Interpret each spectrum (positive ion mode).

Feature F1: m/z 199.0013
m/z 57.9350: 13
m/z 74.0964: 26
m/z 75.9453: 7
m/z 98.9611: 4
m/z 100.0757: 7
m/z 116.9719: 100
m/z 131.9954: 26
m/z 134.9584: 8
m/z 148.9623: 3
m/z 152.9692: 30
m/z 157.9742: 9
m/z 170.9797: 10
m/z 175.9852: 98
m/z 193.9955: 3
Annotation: Reads as inorganic or metal-containing ion. Eluted at 7.5 min.

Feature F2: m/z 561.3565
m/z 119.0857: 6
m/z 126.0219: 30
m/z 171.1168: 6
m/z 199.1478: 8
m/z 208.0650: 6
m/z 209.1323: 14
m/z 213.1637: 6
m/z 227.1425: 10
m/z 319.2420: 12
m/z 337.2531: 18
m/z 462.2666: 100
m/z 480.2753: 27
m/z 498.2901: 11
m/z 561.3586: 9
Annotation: Likely formula C28H49NO7S ([M+NH4]+, ion C28H53N2O7S+). Likely class: Steroids and steroid derivatives. Eluted at 7.0 min.
Fragment ions: m/z 119.0857 C9H11+; m/z 126.0219 C2H8NO3S+; m/z 171.1168 C13H15+; m/z 199.1478 C15H19+; m/z 213.1637 C16H21+; m/z 227.1425 C16H19O+; m/z 319.2420 C16H35N2O2S+; m/z 462.2666 C26H40NO4S+; m/z 561.3586 precursor
Possible structures for C28H49NO7S [M+NH4]+ (probability): CCOC1CCC2(C)C(C1)CC(O)C1C2CC(O)C2(C)C(C(C)CCC(=O)NCCS(=O)(=O)O)CCC12 (in silico): 7%; CCOC1CC2CC(O)CCC2(C)C2CC(O)C3(C)C(C(C)CCC(=O)NCCS(=O)(=O)O)CCC3C12 (in silico): 6%; none of these: 87%

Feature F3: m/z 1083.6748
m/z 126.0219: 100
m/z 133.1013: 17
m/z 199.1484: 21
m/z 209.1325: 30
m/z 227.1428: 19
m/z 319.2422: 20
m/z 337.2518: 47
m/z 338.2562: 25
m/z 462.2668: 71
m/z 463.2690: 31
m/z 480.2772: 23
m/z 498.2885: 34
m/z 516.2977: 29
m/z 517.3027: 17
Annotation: By mass alone: 133.1013 C10H13+. Eluted at 5.8 min.

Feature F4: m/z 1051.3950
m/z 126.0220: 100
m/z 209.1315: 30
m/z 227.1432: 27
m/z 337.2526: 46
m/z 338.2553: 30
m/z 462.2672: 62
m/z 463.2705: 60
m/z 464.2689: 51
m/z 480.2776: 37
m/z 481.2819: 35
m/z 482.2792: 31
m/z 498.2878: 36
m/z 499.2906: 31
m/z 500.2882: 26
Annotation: Unknown. Eluted at 5.8 min.

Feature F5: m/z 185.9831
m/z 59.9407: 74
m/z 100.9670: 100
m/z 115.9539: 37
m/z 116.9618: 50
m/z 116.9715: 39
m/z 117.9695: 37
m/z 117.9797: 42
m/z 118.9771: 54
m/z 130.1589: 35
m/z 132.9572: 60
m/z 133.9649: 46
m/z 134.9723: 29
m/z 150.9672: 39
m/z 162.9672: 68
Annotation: Reads as inorganic or metal-containing ion. Eluted at 5.6 min.

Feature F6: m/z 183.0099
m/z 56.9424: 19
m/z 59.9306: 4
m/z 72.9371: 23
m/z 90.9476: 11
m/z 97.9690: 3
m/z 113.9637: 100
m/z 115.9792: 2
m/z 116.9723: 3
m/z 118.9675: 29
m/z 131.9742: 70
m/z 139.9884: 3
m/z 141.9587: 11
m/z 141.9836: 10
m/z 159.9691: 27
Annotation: Reads as inorganic or metal-containing ion. Eluted at 7.4 min.

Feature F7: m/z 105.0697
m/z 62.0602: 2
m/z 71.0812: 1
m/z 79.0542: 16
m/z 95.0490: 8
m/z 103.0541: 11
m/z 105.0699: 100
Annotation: Ion formula C8H9+; adduct and structure open. Possibly formed in the source. Eluted at 6.2 min.

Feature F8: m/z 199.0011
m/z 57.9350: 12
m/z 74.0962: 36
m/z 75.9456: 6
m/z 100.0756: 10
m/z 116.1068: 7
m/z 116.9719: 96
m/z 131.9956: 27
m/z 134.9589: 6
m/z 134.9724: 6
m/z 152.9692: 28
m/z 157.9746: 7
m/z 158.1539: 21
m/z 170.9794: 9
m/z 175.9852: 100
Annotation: Reads as inorganic or metal-containing ion. Eluted at 6.3 min.

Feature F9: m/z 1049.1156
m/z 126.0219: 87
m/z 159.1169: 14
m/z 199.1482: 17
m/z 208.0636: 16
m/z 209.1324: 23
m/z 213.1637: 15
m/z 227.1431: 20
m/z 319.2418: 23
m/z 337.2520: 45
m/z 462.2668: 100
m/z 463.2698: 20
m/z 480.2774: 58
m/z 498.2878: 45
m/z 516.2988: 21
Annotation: By mass alone: 159.1169 C12H15+. Eluted at 5.9 min.

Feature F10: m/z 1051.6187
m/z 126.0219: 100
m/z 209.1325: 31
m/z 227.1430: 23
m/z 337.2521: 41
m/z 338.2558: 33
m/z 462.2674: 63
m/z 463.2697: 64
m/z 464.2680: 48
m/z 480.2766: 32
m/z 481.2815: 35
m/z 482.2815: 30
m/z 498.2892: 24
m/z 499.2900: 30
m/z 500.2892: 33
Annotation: A weak lead: LPS 18:0, C24H48NO9P, [2M+H]+. Another ion of the same compound would help confirm this. Eluted at 5.8 min.
Fragment ions: m/z 338.2558 C19H34N2O3+•; m/z 464.2680 C22H44NO5P2+; m/z 482.2815 C29H41NO3P+; m/z 498.2892 C26H46NO4P2+; m/z 500.2892 C22H48NO7P2+

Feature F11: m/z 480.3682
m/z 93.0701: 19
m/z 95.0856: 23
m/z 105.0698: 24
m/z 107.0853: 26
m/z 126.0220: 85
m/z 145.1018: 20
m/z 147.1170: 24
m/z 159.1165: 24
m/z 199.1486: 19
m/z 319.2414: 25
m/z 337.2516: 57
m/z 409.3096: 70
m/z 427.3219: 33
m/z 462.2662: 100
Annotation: Likely formula C28H46O5 ([M+NH4]+, ion C28H50NO5+). Likely class: Steroids and steroid derivatives. Eluted at 7.0 min.
Fragment ions: m/z 93.0701 C7H9+; m/z 95.0856 C7H11+; m/z 105.0698 C8H9+; m/z 107.0853 C8H11+; m/z 145.1018 C11H13+; m/z 147.1170 C11H15+; m/z 159.1165 C12H15+; m/z 199.1486 C15H19+; m/z 409.3096 C28H41O2+; m/z 427.3219 C28H43O3+
Possible structures for C28H46O5 [M+NH4]+ (probability): Methyl-3,7,12-trihydroxycholest-24-ene-26-oate, COC(=O)C(C)=CCCC(C)C1CCC2C3C(O)CC4CC(O)CCC4(C)C3CC(O)C12C: 8%; CC(CCC(=O)OCC=CCO)C1CCC2C3CCC4CC(O)CCC4(C)C3CC(O)C12C: 3%; C=CC(C)OC(=O)CCC(C)C1CCC2C3C(O)CC4CC(O)CCC4(C)C3CC(O)C12C (in silico): 3%; none of these: 86%

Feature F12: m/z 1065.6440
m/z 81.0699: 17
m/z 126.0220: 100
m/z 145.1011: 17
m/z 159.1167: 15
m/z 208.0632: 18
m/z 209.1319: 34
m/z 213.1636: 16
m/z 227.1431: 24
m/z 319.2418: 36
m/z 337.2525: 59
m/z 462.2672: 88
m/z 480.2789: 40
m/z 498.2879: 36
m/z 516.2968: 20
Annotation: By mass alone: 159.1167 C12H15+, 145.1011 C11H13+, 81.0699 C6H9+. Eluted at 5.8 min.

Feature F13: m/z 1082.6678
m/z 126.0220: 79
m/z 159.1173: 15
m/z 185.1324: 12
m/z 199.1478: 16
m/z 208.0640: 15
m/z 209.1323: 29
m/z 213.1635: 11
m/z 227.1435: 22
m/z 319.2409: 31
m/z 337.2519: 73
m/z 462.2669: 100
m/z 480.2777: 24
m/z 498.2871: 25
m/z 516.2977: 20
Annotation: By mass alone: 159.1173 C12H15+. Eluted at 5.8 min.

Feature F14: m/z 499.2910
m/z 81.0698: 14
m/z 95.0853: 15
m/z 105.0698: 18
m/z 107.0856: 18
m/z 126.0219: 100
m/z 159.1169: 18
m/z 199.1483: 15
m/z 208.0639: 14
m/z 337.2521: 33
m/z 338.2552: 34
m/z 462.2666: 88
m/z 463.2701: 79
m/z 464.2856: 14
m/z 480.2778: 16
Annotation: Neutral losses: 2 H2O to 463.2701. By mass alone: 159.1169 C12H15+, 107.0856 C8H11+, 105.0698 C8H9+, 95.0853 C7H11+, 81.0698 C6H9+. Eluted at 6.7 min.

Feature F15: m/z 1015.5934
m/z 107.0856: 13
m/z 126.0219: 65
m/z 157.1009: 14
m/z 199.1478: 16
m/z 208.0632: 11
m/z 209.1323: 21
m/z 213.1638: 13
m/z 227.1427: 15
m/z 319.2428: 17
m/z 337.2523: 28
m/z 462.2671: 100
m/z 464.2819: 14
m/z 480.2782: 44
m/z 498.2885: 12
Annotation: By mass alone: 157.1009 C12H13+, 107.0856 C8H11+. Eluted at 5.8 min.

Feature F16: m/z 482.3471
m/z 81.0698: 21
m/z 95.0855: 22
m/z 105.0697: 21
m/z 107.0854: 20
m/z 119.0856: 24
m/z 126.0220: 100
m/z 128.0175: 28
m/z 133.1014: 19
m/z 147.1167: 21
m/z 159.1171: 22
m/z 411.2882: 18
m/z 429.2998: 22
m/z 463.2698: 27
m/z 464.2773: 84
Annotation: Likely formula C27H44O6 ([M+NH4]+, ion C27H48NO6+). Likely class: Steroids and steroid derivatives. A better scan would help confirm this. Eluted at 6.0 min.
Fragment ions: m/z 81.0698 C6H9+; m/z 95.0855 C7H11+; m/z 105.0697 C8H9+; m/z 107.0854 C8H11+; m/z 119.0856 C9H11+; m/z 133.1014 C10H13+; m/z 147.1167 C11H15+; m/z 159.1171 C12H15+; m/z 411.2882 C27H39O3+; m/z 429.2998 C27H41O4+

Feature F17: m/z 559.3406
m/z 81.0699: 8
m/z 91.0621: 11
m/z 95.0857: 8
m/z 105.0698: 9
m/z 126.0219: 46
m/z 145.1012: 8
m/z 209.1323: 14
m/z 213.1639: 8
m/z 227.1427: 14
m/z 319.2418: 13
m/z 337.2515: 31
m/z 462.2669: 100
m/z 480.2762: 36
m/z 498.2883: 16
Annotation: By mass alone: 145.1012 C11H13+, 105.0698 C8H9+, 95.0857 C7H11+, 81.0699 C6H9+. Eluted at 5.8 min.

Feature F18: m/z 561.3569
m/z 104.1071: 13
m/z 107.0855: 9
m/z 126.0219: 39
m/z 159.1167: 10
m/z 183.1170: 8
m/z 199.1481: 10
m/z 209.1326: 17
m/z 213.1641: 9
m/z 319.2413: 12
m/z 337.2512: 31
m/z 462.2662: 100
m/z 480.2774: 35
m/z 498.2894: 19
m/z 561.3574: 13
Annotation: Likely formula C28H49NO7S ([M+NH4]+, ion C28H53N2O7S+). Likely class: Steroids and steroid derivatives. Eluted at 6.4 min.
Fragment ions: m/z 104.1071 C5H14NO+; m/z 107.0855 C8H11+; m/z 126.0219 C2H8NO3S+; m/z 159.1167 C12H15+; m/z 183.1170 C14H15+; m/z 199.1481 C15H19+; m/z 213.1641 C16H21+; m/z 319.2413 C16H35N2O2S+; m/z 337.2512 C16H37N2O3S+; m/z 462.2662 C26H40NO4S+; m/z 480.2774 C26H42NO5S+; m/z 498.2894 C26H44NO6S+; m/z 561.3574 precursor
Possible structures for C28H49NO7S [M+NH4]+ (probability): CCOC1CCC2(C)C(C1)CC(O)C1C2CC(O)C2(C)C(C(C)CCC(=O)NCCS(=O)(=O)O)CCC12 (in silico): 7%; CCOC1CC2CC(O)CCC2(C)C2CC(O)C3(C)C(C(C)CCC(=O)NCCS(=O)(=O)O)CCC3C12 (in silico): 6%; none of these: 87%

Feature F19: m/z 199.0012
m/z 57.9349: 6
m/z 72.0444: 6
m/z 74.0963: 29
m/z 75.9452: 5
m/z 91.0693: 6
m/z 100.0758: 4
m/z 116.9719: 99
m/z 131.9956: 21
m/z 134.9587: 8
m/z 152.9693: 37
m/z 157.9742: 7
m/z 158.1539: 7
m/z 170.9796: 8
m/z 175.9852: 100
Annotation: Reads as inorganic or metal-containing ion. Eluted at 6.9 min.

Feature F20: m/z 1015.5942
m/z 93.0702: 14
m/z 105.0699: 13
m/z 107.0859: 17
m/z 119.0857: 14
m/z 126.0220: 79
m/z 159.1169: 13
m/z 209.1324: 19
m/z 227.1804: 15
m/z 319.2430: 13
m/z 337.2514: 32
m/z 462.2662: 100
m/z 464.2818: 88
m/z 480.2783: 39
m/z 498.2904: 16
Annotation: By mass alone: 159.1169 C12H15+, 119.0857 C9H11+, 107.0859 C8H11+, 105.0699 C8H9+, 93.0702 C7H9+. Eluted at 6.7 min.

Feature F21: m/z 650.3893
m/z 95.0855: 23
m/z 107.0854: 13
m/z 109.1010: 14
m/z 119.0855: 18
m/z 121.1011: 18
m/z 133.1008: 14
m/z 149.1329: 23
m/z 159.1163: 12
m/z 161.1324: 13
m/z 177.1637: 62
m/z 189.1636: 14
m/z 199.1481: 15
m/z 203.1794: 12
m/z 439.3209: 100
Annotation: Likely formula C35H52O10 ([M+NH4]+, ion C35H56NO10+). Eluted at 7.3 min.
Fragment ions: m/z 95.0855 C7H11+; m/z 107.0854 C8H11+; m/z 109.1010 C8H13+; m/z 119.0855 C9H11+; m/z 121.1011 C9H13+; m/z 133.1008 C10H13+; m/z 149.1329 C11H17+; m/z 159.1163 C12H15+; m/z 161.1324 C12H17+; m/z 177.1637 C13H21+; m/z 189.1636 C14H21+; m/z 199.1481 C15H19+; m/z 203.1794 C15H23+; m/z 439.3209 C29H43O3+

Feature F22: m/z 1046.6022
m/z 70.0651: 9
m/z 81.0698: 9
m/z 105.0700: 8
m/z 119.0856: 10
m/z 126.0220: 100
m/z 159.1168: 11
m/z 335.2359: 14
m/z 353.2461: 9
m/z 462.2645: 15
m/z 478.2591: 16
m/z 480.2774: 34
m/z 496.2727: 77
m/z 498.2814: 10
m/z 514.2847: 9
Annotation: By mass alone: 159.1168 C12H15+, 119.0856 C9H11+, 105.0700 C8H9+, 81.0698 C6H9+, 70.0651 C4H8N+. Eluted at 5.5 min.

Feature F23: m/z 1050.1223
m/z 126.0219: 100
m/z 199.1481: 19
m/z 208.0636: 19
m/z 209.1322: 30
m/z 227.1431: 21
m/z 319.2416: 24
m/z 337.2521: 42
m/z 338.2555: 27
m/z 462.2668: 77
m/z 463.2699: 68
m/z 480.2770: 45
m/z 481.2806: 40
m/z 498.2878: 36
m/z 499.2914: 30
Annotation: Unknown. Eluted at 5.8 min.

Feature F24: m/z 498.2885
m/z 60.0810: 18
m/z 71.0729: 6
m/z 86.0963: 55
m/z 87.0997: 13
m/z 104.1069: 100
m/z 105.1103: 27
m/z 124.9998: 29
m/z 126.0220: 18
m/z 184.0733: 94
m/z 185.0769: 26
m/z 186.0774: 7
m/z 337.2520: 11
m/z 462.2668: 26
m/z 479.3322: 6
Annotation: Neutral losses: 2 H2O to 462.2668. By mass alone: 104.1069 C5H14NO+, 86.0963 C5H12N+, 60.0810 C3H10N+. Eluted at 7.5 min.

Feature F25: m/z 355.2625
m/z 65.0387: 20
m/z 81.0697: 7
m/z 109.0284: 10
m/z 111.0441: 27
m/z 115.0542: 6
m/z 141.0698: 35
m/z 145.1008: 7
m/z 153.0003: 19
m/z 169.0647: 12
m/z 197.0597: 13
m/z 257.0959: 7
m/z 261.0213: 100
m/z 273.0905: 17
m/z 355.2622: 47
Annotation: Ion formula C24H35O2+; adduct and structure open. A better scan would help confirm this. Eluted at 6.2 min.

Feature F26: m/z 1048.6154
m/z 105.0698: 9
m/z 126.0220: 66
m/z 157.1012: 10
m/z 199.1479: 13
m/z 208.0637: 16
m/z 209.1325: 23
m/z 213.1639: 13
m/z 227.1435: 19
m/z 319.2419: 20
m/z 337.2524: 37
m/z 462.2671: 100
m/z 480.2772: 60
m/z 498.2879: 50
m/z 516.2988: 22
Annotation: Tentative composition C52H94N3O14S2+. Another ion of the same compound would help confirm this. Eluted at 6.2 min.
Fragment ions: m/z 105.0698 C8H9+; m/z 126.0220 C2H8NO3S+; m/z 157.1012 C12H13+; m/z 199.1479 C15H19+; m/z 208.0637 C7H14NO4S+; m/z 213.1639 C16H21+; m/z 227.1435 C16H19O+; m/z 480.2772 C26H42NO5S+; m/z 498.2879 C26H44NO6S+; m/z 516.2988 C26H46NO7S+

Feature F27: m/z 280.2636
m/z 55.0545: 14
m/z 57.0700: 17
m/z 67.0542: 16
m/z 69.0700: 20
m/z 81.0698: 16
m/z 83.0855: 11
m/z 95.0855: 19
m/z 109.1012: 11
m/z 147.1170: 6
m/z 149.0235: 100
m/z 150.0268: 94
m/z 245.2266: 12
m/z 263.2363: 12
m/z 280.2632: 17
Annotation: Tentative composition C18H34NO+. Some main peaks are unassigned, so the spectrum may be mixed. Eluted at 7.7 min.

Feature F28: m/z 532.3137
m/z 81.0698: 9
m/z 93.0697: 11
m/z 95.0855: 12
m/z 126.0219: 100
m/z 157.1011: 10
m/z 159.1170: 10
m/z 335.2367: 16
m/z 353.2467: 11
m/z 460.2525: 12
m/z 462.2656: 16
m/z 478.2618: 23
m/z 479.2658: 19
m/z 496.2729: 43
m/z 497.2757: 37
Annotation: Likely formula C26H43NO7S ([M+NH4]+, ion C26H47N2O7S+). The selected precursor is its M+1 isotope peak. Eluted at 6.2 min.

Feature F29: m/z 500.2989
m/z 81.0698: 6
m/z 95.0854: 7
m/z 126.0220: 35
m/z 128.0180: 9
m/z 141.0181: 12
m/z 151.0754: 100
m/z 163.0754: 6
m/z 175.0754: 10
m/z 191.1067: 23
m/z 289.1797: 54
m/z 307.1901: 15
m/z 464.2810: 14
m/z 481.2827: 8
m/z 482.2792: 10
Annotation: By mass alone: 151.0754 C9H11O2+, 141.0181 C6H5O4+, 95.0854 C7H11+, 81.0698 C6H9+. Eluted at 5.5 min.

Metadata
Organism or sample type: Mus musculus
MS platform: Q Exactive
Extract: 70% methanol
Material: gallbladder
Study: BAAT knockout mouse metabolome
Accession: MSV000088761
